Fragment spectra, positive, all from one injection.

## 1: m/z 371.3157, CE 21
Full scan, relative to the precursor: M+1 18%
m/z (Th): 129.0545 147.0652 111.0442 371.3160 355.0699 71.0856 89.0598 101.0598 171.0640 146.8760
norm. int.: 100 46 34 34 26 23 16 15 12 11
assignment: [C6H9O3+] [C6H11O4+] [C6H7O2+] [C22H43O4+ precursor] - [C5H11+] - [C5H9O2+] - -
Likely Di(2-ethylhexyl) adipate, CCCCC(CC)COC(=O)CCCCC(=O)OCC(CC)CCCC (C22H42O4, [M+H]+). Likely class: Fatty Acyls. Eluted at 1252 s.
Chance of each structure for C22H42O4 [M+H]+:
  Di(2-ethylhexyl) adipate, CCCCC(CC)COC(=O)CCCCC(=O)OCC(CC)CCCC 0.72
  Dioctyl adipate, CCCCCCCCOC(=O)CCCCC(=O)OCCCCCCCC 0.07
  none of these 0.21

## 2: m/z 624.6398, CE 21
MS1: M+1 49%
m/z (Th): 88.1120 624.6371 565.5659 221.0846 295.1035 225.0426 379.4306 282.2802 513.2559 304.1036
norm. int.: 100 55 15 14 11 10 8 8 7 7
Losses from the precursor: C3H9N to 565.5659. Ranked ion formulas (unconfirmed): C39H82N3O2+, score 0.19. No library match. Eluted at 1252 s.

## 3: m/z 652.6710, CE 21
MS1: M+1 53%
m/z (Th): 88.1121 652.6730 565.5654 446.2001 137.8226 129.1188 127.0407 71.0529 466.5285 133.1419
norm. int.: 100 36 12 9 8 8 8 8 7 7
Ranked ion formulas (unconfirmed): C41H86N3O2+, score 0.10. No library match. Eluted at 1251 s.

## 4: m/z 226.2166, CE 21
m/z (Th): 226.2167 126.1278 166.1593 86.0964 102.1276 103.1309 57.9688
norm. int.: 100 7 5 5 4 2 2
assignment: [C14H28NO+ precursor] [C8H16N+] [C11H20N+ loss of C3H8O] [C5H12N+] [C6H16N+] - -
Best ion formula, uncertain: C14H28NO+. The spectrum may be mixed. Eluted at 1252 s.

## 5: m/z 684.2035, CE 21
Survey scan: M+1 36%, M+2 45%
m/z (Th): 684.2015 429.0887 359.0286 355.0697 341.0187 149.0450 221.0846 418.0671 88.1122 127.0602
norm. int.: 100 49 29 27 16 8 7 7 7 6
Reads as siloxane background ion. Eluted at 1250 s.

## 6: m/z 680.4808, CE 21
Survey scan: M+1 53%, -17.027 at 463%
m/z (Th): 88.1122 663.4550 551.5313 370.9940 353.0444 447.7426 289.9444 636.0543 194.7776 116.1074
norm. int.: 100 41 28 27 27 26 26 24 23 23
The ion is C42H67NO4P+. This ion alone may not settle the call. Eluted at 1251 s.

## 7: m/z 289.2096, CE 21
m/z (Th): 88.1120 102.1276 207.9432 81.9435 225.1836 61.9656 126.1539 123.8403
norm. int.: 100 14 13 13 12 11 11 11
No confident formula. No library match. Eluted at 1251 s.

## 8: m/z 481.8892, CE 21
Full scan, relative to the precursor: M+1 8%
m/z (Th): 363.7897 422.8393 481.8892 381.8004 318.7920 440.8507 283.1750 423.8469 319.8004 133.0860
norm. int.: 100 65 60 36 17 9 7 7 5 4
Reads as inorganic or metal-containing ion. Eluted at 1250 s.

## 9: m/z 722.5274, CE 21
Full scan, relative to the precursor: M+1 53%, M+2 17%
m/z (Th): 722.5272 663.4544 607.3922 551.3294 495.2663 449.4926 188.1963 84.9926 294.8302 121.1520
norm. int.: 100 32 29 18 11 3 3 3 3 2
Losses from the precursor: C3H9N to 663.4544. Ranked ion formulas (unconfirmed): C45H73NO4P+, score 0.27. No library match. Eluted at 1250 s.

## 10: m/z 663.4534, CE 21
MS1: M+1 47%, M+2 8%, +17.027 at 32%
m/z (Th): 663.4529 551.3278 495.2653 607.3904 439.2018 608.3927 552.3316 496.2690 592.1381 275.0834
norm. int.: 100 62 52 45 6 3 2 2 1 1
assignment: [C42H64O4P+ precursor] [C34H48O4P+] [C30H40O4P+] [C38H56O4P+ loss of C4H8] - - - - - -
Likely Tris(2,4-di-tert-butylphenyl)phosphate, CC(C)(C)c1ccc(OP(=O)(Oc2ccc(C(C)(C)C)cc2C(C)(C)C)Oc2ccc(C(C)(C)C)cc2C(C)(C)C)c(C(C)(C)C)c1 (C42H63O4P, [M+H]+). Likely class: Organic phosphoric acids and derivatives. Eluted at 1251 s.
Chance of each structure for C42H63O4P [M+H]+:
  Tris(2,4-di-tert-butylphenyl)phosphate, CC(C)(C)c1ccc(OP(=O)(Oc2ccc(C(C)(C)C)cc2C(C)(C)C)Oc2ccc(C(C)(C)C)cc2C(C)(C)C)c(C(C)(C)C)c1 0.81
  none of these 0.19

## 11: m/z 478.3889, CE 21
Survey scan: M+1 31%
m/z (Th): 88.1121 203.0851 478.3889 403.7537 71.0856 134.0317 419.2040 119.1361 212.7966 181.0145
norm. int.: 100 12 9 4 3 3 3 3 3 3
assignment: [C5H14N+] - [C29H52NO4+ precursor] - - - - - - -
Best ion formula, uncertain: C29H52NO4+. Eluted at 1249 s.

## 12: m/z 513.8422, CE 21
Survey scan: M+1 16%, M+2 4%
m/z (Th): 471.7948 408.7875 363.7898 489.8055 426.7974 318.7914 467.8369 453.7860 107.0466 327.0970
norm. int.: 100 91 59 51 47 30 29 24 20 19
Reads as inorganic or metal-containing ion. Eluted at 1251 s.

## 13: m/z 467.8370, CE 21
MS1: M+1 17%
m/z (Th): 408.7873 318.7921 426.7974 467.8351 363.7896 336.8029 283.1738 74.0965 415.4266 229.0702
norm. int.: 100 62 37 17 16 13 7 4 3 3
Reads as inorganic or metal-containing ion. Eluted at 1250 s.

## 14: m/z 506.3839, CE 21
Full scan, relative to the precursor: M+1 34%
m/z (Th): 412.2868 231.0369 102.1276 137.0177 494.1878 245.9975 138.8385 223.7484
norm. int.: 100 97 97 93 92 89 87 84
Best ion formula, uncertain: C30H52NO5+. A better scan would help confirm this. Much of the strong signal is not assigned to this ion. Eluted at 1248 s.

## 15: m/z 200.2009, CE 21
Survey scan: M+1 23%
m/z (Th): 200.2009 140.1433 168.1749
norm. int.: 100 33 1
assignment: [C12H26NO+ precursor] [C9H18N+ loss of C3H8O] -
Likely formula C12H25NO ([M+H]+, ion C12H26NO+). Eluted at 1249 s.

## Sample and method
Source: Homo sapiens; human cytomegalovirus
Acquired on: Thermo Orbitrap Exploris 240
This injection: method: positive mode, reversed phase C18; strain: primary human foreskin fibroblasts (HFF); time: 72 hours post infection; material: cultured primary fibroblast cells; treatment: HCMV infection with vehicle (water); chromatography: Reversed phase; Phenomenex Kinetex C18 (100 x 2.1mm,2.6um)
Project: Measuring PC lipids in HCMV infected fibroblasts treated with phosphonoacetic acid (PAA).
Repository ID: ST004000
